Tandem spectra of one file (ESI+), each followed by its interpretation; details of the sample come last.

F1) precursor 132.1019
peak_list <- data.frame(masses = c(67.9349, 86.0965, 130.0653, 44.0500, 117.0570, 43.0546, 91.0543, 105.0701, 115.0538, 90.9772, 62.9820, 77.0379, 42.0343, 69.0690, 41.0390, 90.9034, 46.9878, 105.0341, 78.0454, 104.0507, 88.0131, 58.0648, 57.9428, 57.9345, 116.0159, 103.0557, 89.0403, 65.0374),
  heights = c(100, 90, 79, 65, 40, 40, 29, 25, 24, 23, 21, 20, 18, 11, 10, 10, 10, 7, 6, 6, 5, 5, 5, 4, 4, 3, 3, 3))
Ion formula C6H14NO2+; adduct and structure open. A better scan would help confirm this. Much of the strong signal is not assigned to this ion.

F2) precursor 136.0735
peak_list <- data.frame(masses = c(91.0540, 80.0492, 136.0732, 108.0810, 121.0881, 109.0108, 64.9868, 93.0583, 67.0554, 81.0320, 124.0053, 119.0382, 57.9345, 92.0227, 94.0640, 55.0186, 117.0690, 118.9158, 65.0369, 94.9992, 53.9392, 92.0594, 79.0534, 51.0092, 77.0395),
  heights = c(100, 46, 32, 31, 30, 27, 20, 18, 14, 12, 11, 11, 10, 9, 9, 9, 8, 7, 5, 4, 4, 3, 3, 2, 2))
Fragments with one fitting formula: 91.0540 C7H7+, 80.0492 C5H6N+. Possible markers: 91.0540 (benzyl or tropylium). No formula scored well. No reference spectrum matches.

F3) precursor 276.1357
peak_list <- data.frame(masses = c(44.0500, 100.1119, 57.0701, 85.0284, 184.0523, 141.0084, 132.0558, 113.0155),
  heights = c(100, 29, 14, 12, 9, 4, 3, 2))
Formula candidates: C12H23NO4P+ 0.63. Top candidate: [M+H]+ of C12H22NO4P. Assuming C12H23NO4P+: main product ions: 100.1119 C6H14N+, 57.0701 C4H9+, 44.0500 C2H6N+. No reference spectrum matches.

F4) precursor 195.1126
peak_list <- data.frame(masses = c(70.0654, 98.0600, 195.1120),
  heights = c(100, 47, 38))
Tentatively O=C1C2CCCN2C(=O)C2CCCN12 or a related isomer (C10H14N2O2, [M+H]+). Confidence 0.65.
Fragment ions: 70.0654 C4H8N+ loss of C6H7NO2; 98.0600 C5H8NO+ loss of C5H7NO; 195.1120 C10H15N2O2+ precursor
Structure candidates for C10H14N2O2 [M+H]+, most likely first: 0.65 O=C1C2CCCN2C(=O)C2CCCN12; 0.35 none of these

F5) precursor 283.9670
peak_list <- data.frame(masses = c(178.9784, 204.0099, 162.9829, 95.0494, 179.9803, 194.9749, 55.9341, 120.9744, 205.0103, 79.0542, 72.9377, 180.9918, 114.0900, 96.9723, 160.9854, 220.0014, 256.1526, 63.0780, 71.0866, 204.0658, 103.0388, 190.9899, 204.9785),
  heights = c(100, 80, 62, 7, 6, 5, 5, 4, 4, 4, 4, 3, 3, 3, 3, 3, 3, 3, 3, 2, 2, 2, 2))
Likely iron adduct ion: FeC9H10NO4S+. Confidence 0.55.

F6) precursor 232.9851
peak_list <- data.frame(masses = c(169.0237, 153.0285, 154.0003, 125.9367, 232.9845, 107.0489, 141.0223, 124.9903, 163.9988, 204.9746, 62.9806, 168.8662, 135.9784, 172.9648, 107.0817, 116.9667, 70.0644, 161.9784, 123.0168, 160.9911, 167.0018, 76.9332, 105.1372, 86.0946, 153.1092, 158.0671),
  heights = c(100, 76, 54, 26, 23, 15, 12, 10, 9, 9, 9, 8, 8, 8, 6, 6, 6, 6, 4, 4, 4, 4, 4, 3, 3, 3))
Neutral losses: SO3 to 153.0285. Fragments with one fitting formula: 169.0237 C6H5N2O4+, 153.0285 C6H5N2O3+. No formula scored well. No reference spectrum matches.

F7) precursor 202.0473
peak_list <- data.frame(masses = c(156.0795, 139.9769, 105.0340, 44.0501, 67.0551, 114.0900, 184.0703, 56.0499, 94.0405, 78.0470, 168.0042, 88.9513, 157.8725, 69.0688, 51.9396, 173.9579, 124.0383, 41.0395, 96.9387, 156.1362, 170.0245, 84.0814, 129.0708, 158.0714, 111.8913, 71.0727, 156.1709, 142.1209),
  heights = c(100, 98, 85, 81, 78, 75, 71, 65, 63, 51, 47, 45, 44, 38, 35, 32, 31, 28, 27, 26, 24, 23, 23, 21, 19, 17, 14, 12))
Fragments with one fitting formula: 56.0499 C3H6N+, 44.0501 C2H6N+. No formula scored well. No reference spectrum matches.

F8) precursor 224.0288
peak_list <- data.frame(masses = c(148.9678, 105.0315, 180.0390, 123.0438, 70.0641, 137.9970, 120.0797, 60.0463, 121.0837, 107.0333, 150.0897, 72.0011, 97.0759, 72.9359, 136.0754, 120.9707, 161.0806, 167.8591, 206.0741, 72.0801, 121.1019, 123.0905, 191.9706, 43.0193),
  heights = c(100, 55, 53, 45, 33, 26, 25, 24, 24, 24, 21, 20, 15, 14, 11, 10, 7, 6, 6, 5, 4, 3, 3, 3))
Neutral losses: CO2 to 180.0390. No formula scored well. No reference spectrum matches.

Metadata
Organism or sample type: Homo sapiens
Mass spectrometer: 6545 Q-TOF LC/MS
Dataset: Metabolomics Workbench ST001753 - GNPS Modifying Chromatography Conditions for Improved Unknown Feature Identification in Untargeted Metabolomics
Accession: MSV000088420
